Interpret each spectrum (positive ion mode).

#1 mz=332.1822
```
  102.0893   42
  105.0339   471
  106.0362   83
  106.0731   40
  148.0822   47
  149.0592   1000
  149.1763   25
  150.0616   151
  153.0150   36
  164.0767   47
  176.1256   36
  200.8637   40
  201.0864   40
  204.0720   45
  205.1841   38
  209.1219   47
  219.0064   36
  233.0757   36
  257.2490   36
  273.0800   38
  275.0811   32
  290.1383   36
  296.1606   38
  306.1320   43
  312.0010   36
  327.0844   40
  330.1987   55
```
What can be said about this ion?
Tentative composition C19H26NO4+. A better scan would help confirm this. Estimated probability 0.65. RT 0.9 min.
Assigned peaks: 149.0592 C9H9O2+ | 105.0339 C7H5O+

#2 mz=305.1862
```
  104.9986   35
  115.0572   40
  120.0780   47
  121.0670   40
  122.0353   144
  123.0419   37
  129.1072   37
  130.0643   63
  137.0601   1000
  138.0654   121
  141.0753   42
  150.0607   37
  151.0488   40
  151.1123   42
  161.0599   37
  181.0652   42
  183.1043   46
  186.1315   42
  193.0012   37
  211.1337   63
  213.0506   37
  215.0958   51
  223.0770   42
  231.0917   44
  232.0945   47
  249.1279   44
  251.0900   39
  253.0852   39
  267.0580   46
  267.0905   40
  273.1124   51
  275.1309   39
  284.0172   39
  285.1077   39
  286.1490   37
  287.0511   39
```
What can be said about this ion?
Tentative composition C17H25N2O3+. Estimated probability 0.58. RT 2.1 min.
Assigned peaks: 232.0945 C13H14NO3+ loss of C4H11N | 151.1123 C10H15O+ | 151.0488 C7H7N2O2+ | 137.0601 C8H9O2+ | 130.0643 C9H8N+
Ranked candidates for C17H24N2O3 [M+H]+: COc1cc(C2N3CC4(C)CN2CC(C)(C3)C4O)ccc1O 0.14 | something else 0.86

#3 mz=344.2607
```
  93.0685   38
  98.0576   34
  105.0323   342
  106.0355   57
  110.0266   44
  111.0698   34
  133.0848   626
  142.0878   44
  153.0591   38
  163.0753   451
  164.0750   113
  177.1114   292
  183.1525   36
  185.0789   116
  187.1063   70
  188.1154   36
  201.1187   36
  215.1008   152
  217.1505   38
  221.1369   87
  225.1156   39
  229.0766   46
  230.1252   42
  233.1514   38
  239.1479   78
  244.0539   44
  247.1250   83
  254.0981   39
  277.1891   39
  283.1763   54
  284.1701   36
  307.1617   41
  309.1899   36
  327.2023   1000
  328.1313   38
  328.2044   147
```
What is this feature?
Tentative composition C22H34NO2+. A better scan would help confirm this. Much of the strong signal is not assigned to this ion. RT 2.3 min.

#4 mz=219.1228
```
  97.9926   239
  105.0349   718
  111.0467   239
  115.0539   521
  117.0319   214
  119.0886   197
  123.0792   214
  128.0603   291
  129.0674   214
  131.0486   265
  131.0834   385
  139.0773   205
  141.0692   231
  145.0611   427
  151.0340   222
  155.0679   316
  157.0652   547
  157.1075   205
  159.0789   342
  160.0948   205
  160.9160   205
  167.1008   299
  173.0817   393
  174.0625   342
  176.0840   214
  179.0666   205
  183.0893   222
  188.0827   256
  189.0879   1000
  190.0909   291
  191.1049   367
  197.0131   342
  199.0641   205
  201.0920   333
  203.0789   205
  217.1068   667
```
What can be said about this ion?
Tentative composition C10H19O5+. A better scan would help confirm this. RT 2.7 min.

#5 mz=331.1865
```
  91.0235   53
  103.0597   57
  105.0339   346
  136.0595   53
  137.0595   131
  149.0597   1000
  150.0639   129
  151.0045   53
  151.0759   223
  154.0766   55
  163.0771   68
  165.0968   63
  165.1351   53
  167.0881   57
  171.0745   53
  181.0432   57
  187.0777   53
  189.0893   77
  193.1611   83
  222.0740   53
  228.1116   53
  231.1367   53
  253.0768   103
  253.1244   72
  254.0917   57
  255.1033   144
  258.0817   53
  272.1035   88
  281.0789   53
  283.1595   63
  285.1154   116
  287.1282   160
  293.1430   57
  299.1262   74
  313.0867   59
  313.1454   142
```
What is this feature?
Tentative composition C20H27O4+. A better scan would help confirm this. Estimated probability 0.80. RT 2.8 min.
Assigned peaks: 287.1282 C17H19O4+ loss of C3H8 | 231.1367 C15H19O2+ | 189.0893 C12H13O2+ | 151.0759 C9H11O2+ | 149.0597 C9H9O2+ | 137.0595 C8H9O2+ | 105.0339 C7H5O+

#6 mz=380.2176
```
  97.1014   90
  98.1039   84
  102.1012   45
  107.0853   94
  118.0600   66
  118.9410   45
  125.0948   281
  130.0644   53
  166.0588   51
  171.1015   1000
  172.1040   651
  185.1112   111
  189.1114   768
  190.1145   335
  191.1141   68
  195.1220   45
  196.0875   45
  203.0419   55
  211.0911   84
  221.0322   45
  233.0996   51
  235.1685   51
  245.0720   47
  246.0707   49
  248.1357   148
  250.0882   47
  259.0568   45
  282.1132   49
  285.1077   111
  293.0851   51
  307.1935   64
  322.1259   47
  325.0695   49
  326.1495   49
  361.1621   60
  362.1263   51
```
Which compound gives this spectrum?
Tentative composition C19H30N3O5+. A better scan would help confirm this. Estimated probability 0.79. RT 3.0 min.
Assigned peaks: 235.1685 C15H23O2+ | 203.0419 C10H7N2O3+ | 195.1220 C8H19O5+ | 189.1114 C9H17O4+ | 171.1015 C9H15O3+ | 166.0588 C7H8N3O2+ | 130.0644 C9H8N+ | 125.0948 C8H13O+ | 118.0600 C3H8N3O2+ | 107.0853 C8H11+ | 102.1012 C4H12N3+ | 97.1014 C7H13+

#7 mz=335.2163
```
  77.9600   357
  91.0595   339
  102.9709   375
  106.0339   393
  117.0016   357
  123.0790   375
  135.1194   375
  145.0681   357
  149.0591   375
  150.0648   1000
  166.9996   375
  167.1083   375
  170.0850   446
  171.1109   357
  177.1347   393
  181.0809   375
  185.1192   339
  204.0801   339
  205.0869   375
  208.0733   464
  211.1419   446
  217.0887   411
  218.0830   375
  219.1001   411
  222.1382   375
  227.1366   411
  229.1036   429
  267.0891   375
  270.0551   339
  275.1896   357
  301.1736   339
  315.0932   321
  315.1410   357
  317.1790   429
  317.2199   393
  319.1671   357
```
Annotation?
Tentative composition C18H32NaO4+. This ion alone may not settle the call. RT 3.2 min.

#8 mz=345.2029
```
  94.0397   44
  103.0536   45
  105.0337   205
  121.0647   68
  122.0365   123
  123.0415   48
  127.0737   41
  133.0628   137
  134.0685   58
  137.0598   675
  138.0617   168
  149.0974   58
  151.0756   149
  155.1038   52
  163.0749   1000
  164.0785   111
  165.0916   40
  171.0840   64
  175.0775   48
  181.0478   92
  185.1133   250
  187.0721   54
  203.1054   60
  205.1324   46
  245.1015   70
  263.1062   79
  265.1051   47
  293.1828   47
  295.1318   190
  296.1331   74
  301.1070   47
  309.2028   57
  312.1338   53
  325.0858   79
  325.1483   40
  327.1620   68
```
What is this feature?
Tentative composition C21H29O4+. A better scan would help confirm this. Estimated probability 0.74. RT 3.2 min.
Assigned peaks: 203.1054 C13H15O2+ | 187.0721 C12H11O2+ | 181.0478 C9H9O4+ | 165.0916 C10H13O2+ | 163.0749 C10H11O2+ | 151.0756 C9H11O2+ | 137.0598 C8H9O2+ | 133.0628 C9H9O+ | 127.0737 C7H11O2+ | 121.0647 C8H9O+ | 105.0337 C7H5O+ | 103.0536 C8H7+

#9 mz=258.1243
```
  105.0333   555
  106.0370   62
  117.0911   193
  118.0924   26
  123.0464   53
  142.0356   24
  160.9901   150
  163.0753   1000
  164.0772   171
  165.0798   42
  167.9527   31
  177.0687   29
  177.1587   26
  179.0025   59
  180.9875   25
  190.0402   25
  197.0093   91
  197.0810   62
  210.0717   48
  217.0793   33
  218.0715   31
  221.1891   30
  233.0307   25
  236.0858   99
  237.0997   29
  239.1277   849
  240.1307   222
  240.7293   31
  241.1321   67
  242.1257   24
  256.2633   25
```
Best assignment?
Tentative composition C14H16N3O2+. RT 4.0 min.

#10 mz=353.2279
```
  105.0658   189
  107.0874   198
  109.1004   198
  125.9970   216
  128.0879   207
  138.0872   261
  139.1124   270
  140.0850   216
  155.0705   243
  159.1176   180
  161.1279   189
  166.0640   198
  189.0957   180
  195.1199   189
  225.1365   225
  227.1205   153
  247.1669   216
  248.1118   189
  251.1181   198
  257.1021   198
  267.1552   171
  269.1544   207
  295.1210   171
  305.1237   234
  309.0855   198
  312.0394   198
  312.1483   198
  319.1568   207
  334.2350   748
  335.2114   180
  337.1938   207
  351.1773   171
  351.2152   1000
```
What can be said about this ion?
Tentative composition C20H33O5+. This ion alone may not settle the call. RT 4.7 min.

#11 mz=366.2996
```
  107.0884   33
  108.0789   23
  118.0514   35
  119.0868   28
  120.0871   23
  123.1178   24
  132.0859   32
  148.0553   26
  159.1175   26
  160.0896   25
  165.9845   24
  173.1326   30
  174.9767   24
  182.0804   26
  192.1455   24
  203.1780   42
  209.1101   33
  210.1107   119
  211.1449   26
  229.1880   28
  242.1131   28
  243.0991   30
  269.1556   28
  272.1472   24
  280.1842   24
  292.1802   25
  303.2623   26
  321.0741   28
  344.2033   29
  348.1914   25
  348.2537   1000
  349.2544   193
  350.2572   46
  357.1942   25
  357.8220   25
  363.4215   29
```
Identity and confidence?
Tentative composition C22H40NO3+. RT 5.0 min.

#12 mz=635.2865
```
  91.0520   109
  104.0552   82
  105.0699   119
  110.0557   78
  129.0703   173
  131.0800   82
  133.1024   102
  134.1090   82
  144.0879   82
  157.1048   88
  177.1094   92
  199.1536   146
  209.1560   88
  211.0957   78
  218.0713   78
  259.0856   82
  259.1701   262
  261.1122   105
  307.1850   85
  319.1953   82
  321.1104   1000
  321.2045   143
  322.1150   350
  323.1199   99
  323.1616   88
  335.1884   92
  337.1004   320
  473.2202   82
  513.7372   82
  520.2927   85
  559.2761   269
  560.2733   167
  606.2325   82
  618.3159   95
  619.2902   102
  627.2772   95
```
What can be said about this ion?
Tentative composition C37H39N4O6+. The call may need more than this one scan. Estimated probability 0.66. RT 5.2 min.
Assigned peaks: 520.2927 C34H38N3O2+ | 319.1953 C13H27N4O5+ | 259.1701 C17H23O2+ | 259.0856 C17H11N2O+ | 218.0713 C14H8N3+ | 199.1536 C9H19N4O+ | 131.0800 C5H11N2O2+ | 129.0703 C10H9+ | 105.0699 C8H9+ | 91.0520 C7H7+

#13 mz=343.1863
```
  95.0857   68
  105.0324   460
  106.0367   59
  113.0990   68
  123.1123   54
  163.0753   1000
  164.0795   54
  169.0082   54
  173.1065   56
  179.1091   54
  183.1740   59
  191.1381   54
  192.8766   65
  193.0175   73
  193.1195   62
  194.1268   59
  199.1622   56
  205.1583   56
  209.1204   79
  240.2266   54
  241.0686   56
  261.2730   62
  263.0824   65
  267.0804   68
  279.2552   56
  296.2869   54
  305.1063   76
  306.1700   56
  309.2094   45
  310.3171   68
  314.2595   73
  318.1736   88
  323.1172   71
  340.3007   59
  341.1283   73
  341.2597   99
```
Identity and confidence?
Tentative composition C21H27O4+. A better scan would help confirm this. Estimated probability 0.63. RT 5.6 min.
Assigned peaks: 205.1583 C14H21O+ | 193.1195 C12H17O2+ | 163.0753 C10H11O2+ | 105.0324 C7H5O+ | 95.0857 C7H11+

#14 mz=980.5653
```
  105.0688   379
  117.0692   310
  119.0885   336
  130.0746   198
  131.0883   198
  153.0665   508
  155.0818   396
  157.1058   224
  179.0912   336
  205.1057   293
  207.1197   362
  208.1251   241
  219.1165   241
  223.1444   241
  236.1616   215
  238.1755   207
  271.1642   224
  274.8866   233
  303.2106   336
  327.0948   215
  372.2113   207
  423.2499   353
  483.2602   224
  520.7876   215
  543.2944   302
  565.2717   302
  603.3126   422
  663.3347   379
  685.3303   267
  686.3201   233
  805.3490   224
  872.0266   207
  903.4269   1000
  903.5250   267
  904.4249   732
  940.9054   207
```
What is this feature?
Tentative composition C51H82NO17+. A better scan would help confirm this. Estimated probability 0.73. RT 5.8 min.
Assigned peaks: 903.5250 C46H79O17+ loss of C5H3N | 686.3201 C29H52NO17+ | 685.3303 C30H53O17+ | 565.2717 C22H45O16+ | 423.2499 C27H35O4+ | 303.2106 C23H27+ | 236.1616 C14H22NO2+ | 223.1444 C17H19+ | 219.1165 C17H15+ | 207.1197 C9H19O5+ | 205.1057 C9H17O5+ | 179.0912 C7H15O5+ | 117.0692 C9H9+ | 105.0688 C8H9+
Ranked candidates for C51H81NO17 [M+H]+: CCCCOC(=O)C1C(O)CC2(O)CC(O)CC(O)C(O)CCC(O)CC(O)CC(=O)OC(C)C(C)C(O)C(C)C=CC=CC=CC=CC=CC=CC=CC(OC3OC(C)C(O)C(N)C3O)CC1O2 0.24 | CCCCOC(=O)C1C(O)CC2OC1CC(OC1OC(C)C(O)C(N)C1O)C=CC=CC=CC=CC=CC=CC=CC(C)C(O)C(C)C(C)OC(=O)CC(O)CC(O)CCC(O)C(O)CC(O)C2O 0.06 | something else 0.70

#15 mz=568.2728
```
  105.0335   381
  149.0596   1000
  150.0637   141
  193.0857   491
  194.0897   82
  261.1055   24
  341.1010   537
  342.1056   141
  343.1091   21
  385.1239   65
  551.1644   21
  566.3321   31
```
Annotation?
Tentative composition C28H42NO11+. Estimated probability 0.56. RT 6.0 min.
Assigned peaks: 193.0857 C11H13O3+ | 149.0596 C9H9O2+ | 105.0335 C7H5O+

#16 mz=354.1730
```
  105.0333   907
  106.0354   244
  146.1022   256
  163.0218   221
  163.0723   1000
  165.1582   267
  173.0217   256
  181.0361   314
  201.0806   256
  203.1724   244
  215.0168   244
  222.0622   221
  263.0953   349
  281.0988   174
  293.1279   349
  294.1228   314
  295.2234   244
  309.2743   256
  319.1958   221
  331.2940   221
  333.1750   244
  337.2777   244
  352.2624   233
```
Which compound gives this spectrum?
Tentative composition C21H24NO4+. A better scan would help confirm this. RT 6.1 min.

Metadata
Species: Homo sapiens
Mass spectrometer: maXis
Material: skin swab
Project: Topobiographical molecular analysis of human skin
